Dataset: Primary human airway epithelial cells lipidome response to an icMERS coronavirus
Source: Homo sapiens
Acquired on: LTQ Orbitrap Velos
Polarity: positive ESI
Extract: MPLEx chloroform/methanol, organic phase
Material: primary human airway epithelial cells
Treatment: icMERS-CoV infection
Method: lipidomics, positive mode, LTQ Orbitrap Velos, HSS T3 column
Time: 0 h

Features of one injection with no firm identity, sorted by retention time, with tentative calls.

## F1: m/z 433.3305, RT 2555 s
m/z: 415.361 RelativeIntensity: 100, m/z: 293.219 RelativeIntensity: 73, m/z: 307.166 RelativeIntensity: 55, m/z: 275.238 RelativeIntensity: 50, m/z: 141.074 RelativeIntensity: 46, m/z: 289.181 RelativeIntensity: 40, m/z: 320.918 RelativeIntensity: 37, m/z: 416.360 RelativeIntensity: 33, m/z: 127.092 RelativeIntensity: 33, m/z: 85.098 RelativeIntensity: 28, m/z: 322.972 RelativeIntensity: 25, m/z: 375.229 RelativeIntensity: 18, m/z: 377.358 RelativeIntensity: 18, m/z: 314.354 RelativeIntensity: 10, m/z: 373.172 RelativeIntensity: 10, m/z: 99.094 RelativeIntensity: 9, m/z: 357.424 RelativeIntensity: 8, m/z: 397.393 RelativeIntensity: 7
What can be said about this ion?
Best ion formula, uncertain: C27H45O4+. Some main peaks are unassigned, so the spectrum may be mixed.

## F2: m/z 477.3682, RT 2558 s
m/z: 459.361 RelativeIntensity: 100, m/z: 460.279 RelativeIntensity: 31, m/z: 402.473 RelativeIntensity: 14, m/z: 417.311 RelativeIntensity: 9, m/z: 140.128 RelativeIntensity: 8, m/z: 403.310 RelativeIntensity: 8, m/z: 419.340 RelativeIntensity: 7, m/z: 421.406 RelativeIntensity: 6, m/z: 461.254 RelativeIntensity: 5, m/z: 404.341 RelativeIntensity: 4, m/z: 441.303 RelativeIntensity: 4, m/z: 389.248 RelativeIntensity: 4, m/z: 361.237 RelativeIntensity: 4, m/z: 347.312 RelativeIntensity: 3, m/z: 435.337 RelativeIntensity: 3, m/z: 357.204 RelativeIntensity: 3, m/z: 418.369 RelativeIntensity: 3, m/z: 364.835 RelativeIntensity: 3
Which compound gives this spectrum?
Best ion formula, uncertain: C28H49N2O4+. This scan alone may not settle the call.

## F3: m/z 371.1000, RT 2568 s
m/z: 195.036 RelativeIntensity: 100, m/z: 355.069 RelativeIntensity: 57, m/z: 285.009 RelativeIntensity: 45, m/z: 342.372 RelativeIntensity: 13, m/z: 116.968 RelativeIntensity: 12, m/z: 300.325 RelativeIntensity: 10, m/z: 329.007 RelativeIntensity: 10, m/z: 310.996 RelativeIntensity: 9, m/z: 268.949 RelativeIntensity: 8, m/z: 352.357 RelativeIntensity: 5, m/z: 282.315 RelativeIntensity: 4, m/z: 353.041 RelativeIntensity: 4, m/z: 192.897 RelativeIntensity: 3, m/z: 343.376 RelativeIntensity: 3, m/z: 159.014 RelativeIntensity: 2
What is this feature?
Likely siloxane background ion. (p = 0.95)

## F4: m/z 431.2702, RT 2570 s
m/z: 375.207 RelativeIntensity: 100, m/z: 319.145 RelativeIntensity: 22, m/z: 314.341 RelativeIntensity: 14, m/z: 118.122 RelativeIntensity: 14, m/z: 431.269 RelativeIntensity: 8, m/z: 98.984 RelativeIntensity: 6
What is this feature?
Losses from the precursor: C4H8 to 375.207. Low-mass fragments fit 118.122 C6H16NO+.

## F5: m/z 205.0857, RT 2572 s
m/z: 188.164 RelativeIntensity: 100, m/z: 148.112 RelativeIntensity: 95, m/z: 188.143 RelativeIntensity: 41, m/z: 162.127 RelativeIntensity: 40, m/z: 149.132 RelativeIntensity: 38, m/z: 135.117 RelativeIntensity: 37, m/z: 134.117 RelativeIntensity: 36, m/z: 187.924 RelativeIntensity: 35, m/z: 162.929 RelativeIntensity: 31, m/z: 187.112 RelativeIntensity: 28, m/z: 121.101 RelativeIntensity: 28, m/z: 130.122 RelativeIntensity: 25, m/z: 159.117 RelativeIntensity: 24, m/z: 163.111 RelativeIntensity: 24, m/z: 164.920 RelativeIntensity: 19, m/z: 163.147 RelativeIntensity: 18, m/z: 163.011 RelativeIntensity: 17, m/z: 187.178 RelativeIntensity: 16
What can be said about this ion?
Best ion formula, uncertain: C12H13O3+. This spectrum alone may not be enough to confirm it.

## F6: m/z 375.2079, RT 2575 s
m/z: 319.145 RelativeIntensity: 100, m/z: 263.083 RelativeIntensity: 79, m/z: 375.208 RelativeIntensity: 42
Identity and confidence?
Best ion formula, uncertain: C22H32O3P+. (p = 0.64).
Structure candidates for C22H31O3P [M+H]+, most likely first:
  0.07 bis(2-tert-butyl-4-methylphenyl) hydrogen phosphite, Cc1ccc(OP(O)Oc2ccc(C)cc2C(C)(C)C)c(C(C)(C)C)c1
  0.05 bis(4-tert-butyl-2-methylphenyl) hydrogen phosphite, Cc1cc(C(C)(C)C)ccc1OP(O)Oc1ccc(C(C)(C)C)cc1C
  0.88 something else
Annotated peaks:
  375.208 precursor
  319.145 C18H24O3P+ loss of C4H8
  263.083 C14H16O3P+

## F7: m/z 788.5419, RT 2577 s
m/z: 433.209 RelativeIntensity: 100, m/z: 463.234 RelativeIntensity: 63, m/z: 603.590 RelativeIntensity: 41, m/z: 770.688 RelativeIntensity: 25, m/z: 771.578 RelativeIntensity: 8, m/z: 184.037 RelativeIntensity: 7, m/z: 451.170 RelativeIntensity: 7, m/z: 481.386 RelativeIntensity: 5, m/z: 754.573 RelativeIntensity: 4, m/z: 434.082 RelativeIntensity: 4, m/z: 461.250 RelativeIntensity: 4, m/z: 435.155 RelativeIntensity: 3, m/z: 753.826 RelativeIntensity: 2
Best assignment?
Best ion formula, uncertain: C42H79NO10P+. (p = 0.69).
Annotated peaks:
  463.234 C21H38NO8P+•
  451.170 C19H32O10P+
  184.037 C4H11NO5P+

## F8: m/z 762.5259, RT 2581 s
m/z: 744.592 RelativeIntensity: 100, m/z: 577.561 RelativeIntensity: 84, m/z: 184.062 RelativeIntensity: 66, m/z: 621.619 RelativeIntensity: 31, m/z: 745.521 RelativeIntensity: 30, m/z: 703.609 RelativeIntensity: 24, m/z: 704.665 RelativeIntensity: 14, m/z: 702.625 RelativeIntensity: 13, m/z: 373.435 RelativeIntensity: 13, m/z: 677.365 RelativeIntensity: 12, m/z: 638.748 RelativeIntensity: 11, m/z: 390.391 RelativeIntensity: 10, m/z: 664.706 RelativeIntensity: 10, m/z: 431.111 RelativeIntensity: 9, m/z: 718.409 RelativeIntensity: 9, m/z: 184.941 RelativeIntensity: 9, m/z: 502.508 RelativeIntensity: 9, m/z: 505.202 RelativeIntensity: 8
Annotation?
Composition C40H77NO10P+; not identified further. This ion alone may not settle the call. Some main peaks are unassigned, so the spectrum may be mixed.
